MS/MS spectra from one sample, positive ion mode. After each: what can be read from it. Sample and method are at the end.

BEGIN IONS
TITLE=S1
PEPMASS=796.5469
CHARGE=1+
56.0504 4 C3H6N+
57.0706 7 C4H9+
67.0549 17 C5H7+
69.0706 12 C5H9+
71.0736 17
79.0548 6 C6H7+
81.0705 23 C6H9+
83.0862 11 C6H11+
86.0969 97 C5H12N+
91.0544 4
93.0702 11 C7H9+
95.0860 19 C7H11+
97.1013 3
107.0860 5 C8H11+
109.1015 6 C8H13+
121.1013 7 C9H13+
125.0000 12
146.9817 90 C2H5NaO4P+
184.0733 64
198.0893 6
213.8759 31
213.9009 4
300.9637 11
613.4807 100
613.5974 4
614.4847 9
737.4719 88 C39H71NaO9P+
738.4749 9
END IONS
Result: Likely the lipid PC 34:2;O (C42H80NO9P, [M+Na]+). Observed at 9.7 min. Energy setting: 40.

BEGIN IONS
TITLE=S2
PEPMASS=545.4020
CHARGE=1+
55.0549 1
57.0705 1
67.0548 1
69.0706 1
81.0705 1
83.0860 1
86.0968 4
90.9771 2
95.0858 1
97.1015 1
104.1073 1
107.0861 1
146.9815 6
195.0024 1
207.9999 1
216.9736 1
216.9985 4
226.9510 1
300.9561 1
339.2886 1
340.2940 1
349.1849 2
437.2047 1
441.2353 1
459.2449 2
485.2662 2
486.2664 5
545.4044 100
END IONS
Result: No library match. No confident formula. By mass alone: 107.0861 C8H11+, 104.1073 C5H14NO+, 97.1015 C7H13+, 95.0858 C7H11+, 86.0968 C5H12N+, 83.0860 C6H11+, 81.0705 C6H9+, 69.0706 C5H9+, 67.0548 C5H7+, 57.0705 C4H9+, 55.0549 C4H7+. Observed at 9.7 min. Energy setting: 40.

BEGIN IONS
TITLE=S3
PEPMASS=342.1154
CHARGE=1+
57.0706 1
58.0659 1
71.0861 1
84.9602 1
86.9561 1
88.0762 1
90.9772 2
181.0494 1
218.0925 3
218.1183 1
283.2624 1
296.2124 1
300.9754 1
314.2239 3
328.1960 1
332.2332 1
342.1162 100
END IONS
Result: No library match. No confident formula. By mass alone: 88.0762 C4H10NO+, 71.0861 C5H11+, 58.0659 C3H8N+, 57.0706 C4H9+. Observed at 9.8 min. Energy setting: 40.

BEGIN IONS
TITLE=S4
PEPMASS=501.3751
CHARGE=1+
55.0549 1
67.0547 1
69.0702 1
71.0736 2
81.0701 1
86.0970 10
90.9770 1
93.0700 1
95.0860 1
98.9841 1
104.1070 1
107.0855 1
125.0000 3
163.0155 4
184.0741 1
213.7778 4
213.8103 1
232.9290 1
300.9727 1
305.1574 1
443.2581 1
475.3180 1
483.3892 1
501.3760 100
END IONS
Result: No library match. No confident formula. By mass alone: 107.0855 C8H11+, 104.1070 C5H14NO+, 95.0860 C7H11+, 93.0700 C7H9+, 86.0970 C5H12N+, 81.0701 C6H9+, 69.0702 C5H9+, 67.0547 C5H7+, 55.0549 C4H7+. Observed at 9.7 min. Energy setting: 40.

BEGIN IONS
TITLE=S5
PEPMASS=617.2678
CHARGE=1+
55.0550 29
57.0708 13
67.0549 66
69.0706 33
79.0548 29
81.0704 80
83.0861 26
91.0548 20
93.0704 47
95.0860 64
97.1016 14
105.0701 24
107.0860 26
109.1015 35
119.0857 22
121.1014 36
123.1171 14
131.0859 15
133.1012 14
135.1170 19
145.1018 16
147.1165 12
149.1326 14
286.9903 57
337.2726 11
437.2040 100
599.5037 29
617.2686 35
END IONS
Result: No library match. No confident formula. Losses from the precursor: C6H12O6 to 437.2040. By mass alone: 149.1326 C11H17+, 147.1165 C11H15+, 145.1018 C11H13+, 135.1170 C10H15+, 133.1012 C10H13+, 131.0859 C10H11+, 123.1171 C9H15+, 121.1014 C9H13+, 119.0857 C9H11+, 109.1015 C8H13+, 107.0860 C8H11+, 105.0701 C8H9+, 97.1016 C7H13+, 95.0860 C7H11+, 93.0704 C7H9+, 91.0548 C7H7+, 83.0861 C6H11+, 81.0704 C6H9+, 79.0548 C6H7+, 69.0706 C5H9+, 67.0549 C5H7+, 57.0708 C4H9+, 55.0550 C4H7+. The spectrum may be mixed. Observed at 9.8 min. Energy setting: 40.

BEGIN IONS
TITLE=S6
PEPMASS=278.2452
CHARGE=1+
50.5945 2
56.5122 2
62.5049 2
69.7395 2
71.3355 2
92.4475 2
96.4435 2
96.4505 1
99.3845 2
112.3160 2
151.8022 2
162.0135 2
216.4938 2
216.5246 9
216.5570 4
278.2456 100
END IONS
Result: Ion formula C16H33NNaO+; adduct and structure open. Another ion of the same compound would help confirm this. Observed at 9.7 min. Energy setting: 40.

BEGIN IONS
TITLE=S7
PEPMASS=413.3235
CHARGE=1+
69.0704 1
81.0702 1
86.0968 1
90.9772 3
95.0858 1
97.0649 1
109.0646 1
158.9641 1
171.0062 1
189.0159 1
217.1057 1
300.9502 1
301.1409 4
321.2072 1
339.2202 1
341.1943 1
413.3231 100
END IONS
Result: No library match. No confident formula. By mass alone: 97.0649 C6H9O+, 95.0858 C7H11+, 86.0968 C5H12N+, 81.0702 C6H9+, 69.0704 C5H9+. Observed at 9.7 min. Energy setting: 40.

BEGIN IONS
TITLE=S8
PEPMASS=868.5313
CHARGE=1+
67.0550 14 C5H7+
71.0736 14
81.0704 15 C6H9+
86.0970 98 C5H12N+
93.0703 9 C7H9+
95.0859 12 C7H11+
104.1077 10 C5H14NO+
146.9817 71 C2H5NaO4P+
163.0158 10
180.9578 17
184.0740 13
198.9682 8
214.0548 100
245.0214 8
300.9674 27
319.1939 13 C22H25NO+•
502.3289 9
504.3494 7
509.2879 23
569.2442 8
579.3658 8
597.3762 19
667.4367 18 C37H64O8P+
703.3578 11
721.3682 17
780.4406 42 C39H68NNaO11P+
822.5285 7 C43H78NNaO10P+
868.5314 47 C44H80NNaO12P+ precursor
END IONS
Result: A weak lead: PC 36:4;O4, C44H80NO12P, [M+Na]+. Observed at 9.8 min. Energy setting: 40.

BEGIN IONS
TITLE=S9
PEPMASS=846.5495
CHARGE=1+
60.0814 3
86.0970 20 C5H12N+
104.1070 2
125.0002 16 C2H6O4P+
184.0736 100 C5H15NO4P+
300.9445 6
300.9886 4
709.3077 3
END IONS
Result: A weak lead: PC 36:4;O4, C44H80NO12P, [M+H]+. Observed at 9.8 min. Energy setting: 40.

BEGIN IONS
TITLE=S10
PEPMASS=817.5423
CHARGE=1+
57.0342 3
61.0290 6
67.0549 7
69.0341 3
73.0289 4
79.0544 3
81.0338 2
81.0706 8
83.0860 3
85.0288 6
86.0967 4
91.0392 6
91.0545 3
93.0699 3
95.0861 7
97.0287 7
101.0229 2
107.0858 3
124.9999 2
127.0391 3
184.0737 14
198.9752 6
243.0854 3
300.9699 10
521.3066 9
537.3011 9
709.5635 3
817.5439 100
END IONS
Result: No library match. No confident formula. By mass alone: 107.0858 C8H11+, 101.0229 C4H5O3+, 97.0287 C5H5O2+, 95.0861 C7H11+, 93.0699 C7H9+, 91.0545 C7H7+, 91.0392 C3H7O3+, 86.0967 C5H12N+, 85.0288 C4H5O2+, 83.0860 C6H11+, 81.0706 C6H9+, 81.0338 C5H5O+, 79.0544 C6H7+, 73.0289 C3H5O2+, 69.0341 C4H5O+, 67.0549 C5H7+, 61.0290 C2H5O2+, 57.0342 C3H5O+. Observed at 9.8 min. Energy setting: 40.

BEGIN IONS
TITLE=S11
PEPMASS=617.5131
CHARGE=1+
55.0550 12 C4H7+
57.0706 6 C4H9+
67.0549 27 C5H7+
69.0705 15 C5H9+
79.0548 13 C6H7+
81.0704 35 C6H9+
83.0860 11 C6H11+
91.0549 8 C7H7+
93.0704 22 C7H9+
95.0860 32 C7H11+
97.1017 6 C7H13+
105.0703 10 C8H9+
107.0858 15 C8H11+
109.1015 13 C8H13+
119.0856 12 C9H11+
121.1013 13 C9H13+
123.1167 6 C9H15+
131.0854 6 C10H11+
133.1012 7 C10H13+
135.1170 9 C10H15+
145.1010 6 C11H13+
147.1165 6 C11H15+
149.1327 6 C11H17+
286.9896 5
339.2890 5 C21H39O3+
437.2043 8
599.5049 9 C39H67O4+
617.5134 100 C39H69O5+ precursor
END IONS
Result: Tentative composition C39H69O5+. Observed at 9.8 min. Energy setting: 40.

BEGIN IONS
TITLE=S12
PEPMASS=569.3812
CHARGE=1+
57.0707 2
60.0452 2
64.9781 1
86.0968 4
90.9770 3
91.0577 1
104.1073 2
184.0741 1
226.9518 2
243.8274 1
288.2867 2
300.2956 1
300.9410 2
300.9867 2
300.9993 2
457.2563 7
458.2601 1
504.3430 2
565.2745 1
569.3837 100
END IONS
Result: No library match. No confident formula. By mass alone: 104.1073 C5H14NO+, 86.0968 C5H12N+, 60.0452 C2H6NO+, 57.0707 C4H9+. Observed at 9.8 min. Energy setting: 40.

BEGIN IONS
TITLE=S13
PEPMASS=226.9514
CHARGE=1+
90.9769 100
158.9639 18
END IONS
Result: Likely salt cluster ion: C3HO4F3Na3+. Observed at 9.8 min. Energy setting: 40.

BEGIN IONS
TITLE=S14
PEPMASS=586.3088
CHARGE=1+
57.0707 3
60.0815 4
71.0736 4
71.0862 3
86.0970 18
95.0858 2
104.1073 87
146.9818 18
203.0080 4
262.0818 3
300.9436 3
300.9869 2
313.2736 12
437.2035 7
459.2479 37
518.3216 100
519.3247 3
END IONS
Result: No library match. No confident formula. By mass alone: 104.1073 C5H14NO+, 86.0970 C5H12N+. Observed at 9.7 min. Energy setting: 40.

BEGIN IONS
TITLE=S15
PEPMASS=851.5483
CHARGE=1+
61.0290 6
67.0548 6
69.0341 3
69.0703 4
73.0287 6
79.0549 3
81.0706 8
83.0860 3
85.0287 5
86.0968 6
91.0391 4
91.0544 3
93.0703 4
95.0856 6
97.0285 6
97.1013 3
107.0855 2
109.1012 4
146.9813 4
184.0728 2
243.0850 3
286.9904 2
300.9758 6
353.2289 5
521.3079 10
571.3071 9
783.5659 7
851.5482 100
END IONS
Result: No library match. No confident formula. By mass alone: 109.1012 C8H13+, 107.0855 C8H11+, 97.1013 C7H13+, 97.0285 C5H5O2+, 95.0856 C7H11+, 93.0703 C7H9+, 91.0544 C7H7+, 91.0391 C3H7O3+, 86.0968 C5H12N+, 85.0287 C4H5O2+, 83.0860 C6H11+, 81.0706 C6H9+, 79.0549 C6H7+, 73.0287 C3H5O2+, 69.0703 C5H9+, 69.0341 C4H5O+, 67.0548 C5H7+, 61.0290 C2H5O2+. Observed at 9.8 min. Energy setting: 40.

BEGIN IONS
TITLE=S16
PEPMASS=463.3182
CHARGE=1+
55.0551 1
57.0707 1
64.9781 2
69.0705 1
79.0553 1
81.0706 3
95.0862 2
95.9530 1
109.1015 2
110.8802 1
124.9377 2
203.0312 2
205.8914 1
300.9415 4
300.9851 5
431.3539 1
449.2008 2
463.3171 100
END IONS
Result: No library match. No confident formula. By mass alone: 109.1015 C8H13+, 95.0862 C7H11+, 81.0706 C6H9+, 69.0705 C5H9+, 57.0707 C4H9+, 55.0551 C4H7+. Observed at 9.8 min. Energy setting: 40.

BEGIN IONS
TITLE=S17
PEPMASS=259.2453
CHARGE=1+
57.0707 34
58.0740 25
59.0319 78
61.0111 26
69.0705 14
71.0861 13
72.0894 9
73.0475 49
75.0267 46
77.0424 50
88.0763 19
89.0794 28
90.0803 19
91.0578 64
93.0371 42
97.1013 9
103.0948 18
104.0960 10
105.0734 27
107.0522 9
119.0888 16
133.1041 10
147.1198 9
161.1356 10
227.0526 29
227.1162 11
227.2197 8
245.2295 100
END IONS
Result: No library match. No confident formula. By mass alone: 71.0861 C5H11+, 57.0707 C4H9+. The spectrum may be mixed. Observed at 9.7 min. Energy setting: 40.

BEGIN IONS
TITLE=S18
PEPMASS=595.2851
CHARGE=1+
55.0549 2 C4H7+
57.0344 2 C3H5O+
57.0707 12 C4H9+
67.0549 3 C5H7+
69.0705 3 C5H9+
71.0862 9 C5H11+
81.0705 5 C6H9+
83.0860 3 C6H11+
84.9601 3
85.1018 6 C6H13+
95.0860 7 C7H11+
109.1012 3 C8H13+
120.9663 3
176.9921 7 C3H7NaO5P+
195.0036 3 C3H9NaO6P+
203.0521 9
265.0084 13 C6H11NaO8P+
283.0192 27 C6H13NaO9P+
300.9383 2
300.9800 7
312.2217 3
313.2741 24 C19H37O3+
340.2152 4
353.2663 3 C19H38NaO4+
415.2220 38 C19H37NaO6P+
433.2346 4 C19H39NaO7P+
577.2758 3 C25H47NaO11P+
595.2858 100 C25H49NaO12P+ precursor
END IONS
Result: Likely the lipid LPI 16:0 (C25H49O12P, [M+Na]+). Observed at 9.8 min. Energy setting: 40.

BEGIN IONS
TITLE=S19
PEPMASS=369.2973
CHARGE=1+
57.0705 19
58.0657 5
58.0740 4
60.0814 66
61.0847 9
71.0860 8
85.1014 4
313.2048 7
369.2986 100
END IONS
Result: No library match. No confident formula. By mass alone: 85.1014 C6H13+, 71.0860 C5H11+, 60.0814 C3H10N+, 58.0657 C3H8N+, 57.0705 C4H9+. The spectrum may be mixed. Observed at 9.7 min. Energy setting: 40.

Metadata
Source: Triticum aestivum
Mass spectrometer: Thermo Q Exactive HF-X Orbitrap
Extract: 80% methanol
Strain: Zhengmai 7698
Material: grain
Method: positive polarity, C18
This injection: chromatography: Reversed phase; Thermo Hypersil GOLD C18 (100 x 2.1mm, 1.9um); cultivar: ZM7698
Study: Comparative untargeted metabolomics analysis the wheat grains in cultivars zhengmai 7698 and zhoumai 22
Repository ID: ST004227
